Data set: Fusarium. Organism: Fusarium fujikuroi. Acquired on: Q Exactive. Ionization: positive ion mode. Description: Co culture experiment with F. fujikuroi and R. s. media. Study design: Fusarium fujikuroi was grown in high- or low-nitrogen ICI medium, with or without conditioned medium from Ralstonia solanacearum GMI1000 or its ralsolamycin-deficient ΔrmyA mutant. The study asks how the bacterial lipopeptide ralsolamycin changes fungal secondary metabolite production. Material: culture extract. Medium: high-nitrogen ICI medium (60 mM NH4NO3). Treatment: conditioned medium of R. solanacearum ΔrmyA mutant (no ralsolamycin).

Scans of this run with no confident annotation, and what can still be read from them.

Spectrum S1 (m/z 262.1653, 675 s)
147.0444 11
135.0809 6 C9H11O+ loss of C3H13NO4
131.0861 6 C10H11+ loss of C2H13NO5
120.0813 15
117.0551 4 C5H9O3+ loss of C7H15NO2
116.0793 7
115.0759 100 C6H11O2+ loss of C6H13NO3
86.0609 5
73.0659 13 C4H9O+ loss of C8H15NO4
-> Likely formula C12H20O5 ([M+NH4]+, ion C12H24NO5+).

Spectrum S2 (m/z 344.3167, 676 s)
344.3164 12 C20H42NO3+ precursor
300.2903 35 C18H38NO2+ loss of C2H4O
282.2795 50 C18H36NO+ loss of C2H6O2
213.1280 9
165.0914 9
143.0709 21
133.0863 17
121.1015 8 C9H13+
121.0652 9 C8H9O+
115.0757 16 C6H11O2+
109.1016 14 C8H13+
105.0706 10 C8H9+
101.0604 18 C5H9O2+
97.1020 11 C7H13+
95.0863 13 C7H11+
89.0606 37
88.0766 51 C4H10NO+
85.0293 35 C4H5O2+
81.0706 9 C6H9+
73.0659 17 C4H9O+
71.0865 15 C5H11+
60.0455 100 C2H6NO+
-> Tentative composition C20H42NO3+. This scan alone may not settle the call.

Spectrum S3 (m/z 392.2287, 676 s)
377.2628 13
376.2596 100
215.1282 5 C11H19O4+ loss of C7H15NO4
149.0236 26 C8H5O3+
144.0739 5
143.0707 63
115.0758 35 C6H11O2+
101.0605 13 C5H9O2+
73.0658 7 C4H9O+
-> Likely formula C18H30O8 ([M+NH4]+, ion C18H34NO8+).

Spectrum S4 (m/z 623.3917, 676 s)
500.3364 7
498.3216 7 C30H44NO5+ loss of C3H11NO4
480.3099 6
429.2870 14 C23H41O7+ loss of C10H14N2O2
428.2796 39 C26H38NO4+ loss of C7H17NO5
412.2850 41 C26H38NO3+
411.2714 12
410.2691 40 C23H38O6+•
353.2477 19 C24H33O2+
337.2525 33 C24H33O+
336.2409 29
335.2372 100 C24H31O+
328.1919 6 C20H26NO3+
319.2421 10 C24H31+
317.2269 18 C24H29+
253.1589 9 C18H21O+
227.1432 16 C16H19O+
209.1334 8 C16H17+
158.0813 9 C7H12NO3+
146.0816 7 C6H12NO3+
143.1069 20 C8H15O2+
76.0403 8 C2H6NO2+
-> Likely formula C33H51NO9 ([M+NH4]+, ion C33H55N2O9+).

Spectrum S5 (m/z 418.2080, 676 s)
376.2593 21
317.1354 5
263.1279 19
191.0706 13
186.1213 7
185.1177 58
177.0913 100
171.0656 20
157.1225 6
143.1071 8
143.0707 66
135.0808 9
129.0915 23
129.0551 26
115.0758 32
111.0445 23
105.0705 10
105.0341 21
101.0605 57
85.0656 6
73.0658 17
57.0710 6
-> Ranked ion formulas (unconfirmed): C19H32NO9+ (score 0.58, explains 88%). Top candidate: [M+NH4]+ of C19H28O9. Under C19H32NO9+: fragments: 191.0706 C11H11O3+, 185.1177 C10H17O3+, 177.0913 C11H13O2+, 171.0656 C8H11O4+, 157.1225 C9H17O2+, 143.1071 C8H15O2+, 135.0808 C9H11O+, 129.0915 C7H13O2+, 129.0551 C6H9O3+, 115.0758 C6H11O2+, 111.0445 C6H7O2+, 105.0705 C8H9+, 105.0341 C7H5O+, 101.0605 C5H9O2+, 85.0656 C5H9O+, 73.0658 C4H9O+, 57.0710 C4H9+. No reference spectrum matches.

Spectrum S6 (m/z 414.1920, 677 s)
336.1594 5 C21H22NO3+ loss of C2H6O3
245.1536 11 C16H21O2+ loss of C7H7NO4
239.1068 12 C16H15O2+ loss of C7H13NO4
219.1381 8 C14H19O2+ loss of C9H9NO4
213.1278 14 C15H17O+
211.1122 7 C15H15O+
197.0643 9
196.0609 69 C9H10NO4+
187.1121 20 C13H15O+
185.1330 20 C14H17+
183.0656 5 C9H11O4+
160.1203 14
159.1170 100 C12H15+
154.0501 29 C7H8NO3+
152.0344 6 C7H6NO3+
143.0708 7
126.0555 12 C6H8NO2+
115.0757 4 C6H11O2+
105.0705 13 C8H9+
-> Likely formula C23H27NO6 ([M+H]+, ion C23H28NO6+).

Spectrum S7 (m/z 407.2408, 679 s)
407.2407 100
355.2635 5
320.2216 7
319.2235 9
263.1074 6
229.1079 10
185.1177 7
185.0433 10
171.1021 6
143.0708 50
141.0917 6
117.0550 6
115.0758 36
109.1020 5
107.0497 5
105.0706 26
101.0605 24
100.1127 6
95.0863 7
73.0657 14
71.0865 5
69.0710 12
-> Fragments with one fitting formula: 117.0550 C5H9O3+, 109.1020 C8H13+, 105.0706 C8H9+, 101.0605 C5H9O2+, 100.1127 C6H14N+, 95.0863 C7H11+, 73.0657 C4H9O+, 71.0865 C5H11+, 69.0710 C5H9+. No formula scored well. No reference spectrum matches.

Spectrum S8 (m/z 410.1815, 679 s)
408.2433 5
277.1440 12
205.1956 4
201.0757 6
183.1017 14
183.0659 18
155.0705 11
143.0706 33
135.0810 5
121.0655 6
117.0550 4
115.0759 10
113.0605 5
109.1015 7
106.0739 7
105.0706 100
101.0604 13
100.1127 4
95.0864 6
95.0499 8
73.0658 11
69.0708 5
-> Fragments with one fitting formula: 109.1015 C8H13+, 105.0706 C8H9+, 101.0604 C5H9O2+, 95.0864 C7H11+, 95.0499 C6H7O+, 73.0658 C4H9O+. Ranked ion formulas (unconfirmed): C20H28NO8+ (score 0.50, explains 93%). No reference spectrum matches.

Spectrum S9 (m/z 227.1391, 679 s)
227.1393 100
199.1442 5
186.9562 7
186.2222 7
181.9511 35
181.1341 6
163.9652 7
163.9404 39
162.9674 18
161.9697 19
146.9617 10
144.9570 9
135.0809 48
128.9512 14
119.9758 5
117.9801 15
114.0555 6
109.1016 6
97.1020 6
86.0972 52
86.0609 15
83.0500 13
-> Likely formula C11H18N2O3 ([M+H]+, ion C11H19N2O3+).

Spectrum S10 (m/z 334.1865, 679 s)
332.3321 14
201.1127 11 C10H17O4+ loss of C5H11NO3
185.1176 11 C10H17O3+ loss of C5H11NO4
172.1053 12
171.1018 100 C9H15O3+ loss of C6H13NO4
157.0860 9 C8H13O3+ loss of C7H15NO4
149.1328 13 C11H17+ loss of C4H11NO7
143.0706 68
135.1172 8 C10H15+ loss of C5H13NO7
129.0552 47 C6H9O3+
121.1018 11 C9H13+
117.0551 14 C5H9O3+
115.0758 26 C6H11O2+
109.1018 14 C8H13+
105.0705 28 C8H9+
101.0605 56 C5H9O2+
101.0241 35 C4H5O3+
95.0863 17 C7H11+
73.0659 22 C4H9O+
71.0865 9 C5H11+
71.0503 13 C4H7O+
69.0710 14 C5H9+
-> Likely formula C15H24O7 ([M+NH4]+, ion C15H28NO7+). This scan alone may not settle the call.

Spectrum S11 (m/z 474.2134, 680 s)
376.2596 42
364.1541 9 C22H22NO4+ loss of C3H10O4
346.1441 13 C22H20NO3+ loss of C3H12O5
336.1597 14 C21H22NO3+ loss of C4H10O5
318.1496 18
283.1326 9 C18H19O3+ loss of C7H13NO5
265.1227 10 C18H17O2+
263.1070 12 C18H15O2+
239.1078 13 C16H15O2+
237.1279 10 C17H17O+
213.1275 17 C15H17O+
211.1123 9 C15H15O+
185.1329 21 C14H17+
171.1021 15 C9H15O3+
143.0708 17
115.0759 16 C6H11O2+
107.0499 20 C7H7O+
105.0705 13 C8H9+
101.0605 18 C5H9O2+
100.1129 100 C6H14N+
89.0607 19 C4H9O2+
83.0865 12 C6H11+
-> Tentative composition C25H32NO8+. Another ion of the same compound would help confirm this.

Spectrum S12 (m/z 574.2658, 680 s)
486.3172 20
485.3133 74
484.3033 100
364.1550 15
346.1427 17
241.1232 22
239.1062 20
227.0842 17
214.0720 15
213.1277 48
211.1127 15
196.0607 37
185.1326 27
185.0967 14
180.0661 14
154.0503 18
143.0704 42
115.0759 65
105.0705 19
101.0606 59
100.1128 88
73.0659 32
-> Fragments with one fitting formula: 105.0705 C8H9+, 101.0606 C5H9O2+, 100.1128 C6H14N+, 73.0659 C4H9O+. No formula scored well. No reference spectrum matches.

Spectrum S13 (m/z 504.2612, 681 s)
383.0757 17
361.2741 18
258.0977 23 C11H16NO6+
241.1219 21 C16H17O2+
213.1284 14 C15H17O+
185.1330 13 C14H17+
159.1174 12 C12H15+
157.0497 36 C7H9O4+
143.0708 24
133.1014 15 C10H13+
130.1596 100 C8H20N+
115.0758 35 C6H11O2+
107.0860 13 C8H11+
105.0707 18 C8H9+
101.0607 30 C5H9O2+
100.1128 34 C6H14N+
95.0864 15 C7H11+
93.0705 14 C7H9+
89.0606 19
81.0708 18 C6H9+
73.0657 17 C4H9O+
73.0295 15 C3H5O2+
-> Tentative composition C27H38NO8+.

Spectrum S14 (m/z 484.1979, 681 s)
318.1487 24 C21H20NO2+ loss of C5H10O6
307.1526 25
241.1217 21 C16H17O2+
239.1064 85 C16H15O2+
227.0836 54
213.1278 82 C15H17O+
211.1113 30 C15H15O+
185.1333 35 C14H17+
185.0362 31
173.0964 23 C12H13O+
167.0261 60
147.0809 44 C10H11O+
143.0705 61
135.1171 28 C10H15+
121.0651 23 C8H9O+
117.0551 22 C5H9O3+
115.0758 62 C6H11O2+
107.0497 48 C7H7O+
105.0705 100 C8H9+
101.0605 60 C5H9O2+
100.1129 47 C6H14N+
73.0658 48 C4H9O+
-> Likely formula C26H29NO8 ([M+H]+, ion C26H30NO8+). This scan alone may not settle the call.

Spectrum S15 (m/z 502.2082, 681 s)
413.2650 52
361.2738 59
241.1220 37 C16H17O2+
239.1069 28 C16H15O2+
213.1281 43 C15H17O+
211.1124 28 C15H15O+
196.0610 37 C9H10NO4+
185.1329 58 C14H17+
157.0498 34 C7H9O4+
143.0712 29
135.1174 31 C10H15+
133.1015 34 C10H13+
121.1019 35 C9H13+
119.0860 39 C9H11+
115.0759 40 C6H11O2+
109.1019 32 C8H13+
107.0860 28 C8H11+
105.0706 57 C8H9+
101.0605 52 C5H9O2+
100.1128 100 C6H14N+
95.0863 43 C7H11+
81.0707 36 C6H9+
-> Likely formula C26H31NO9 ([M+H]+, ion C26H32NO9+). This scan alone may not settle the call.
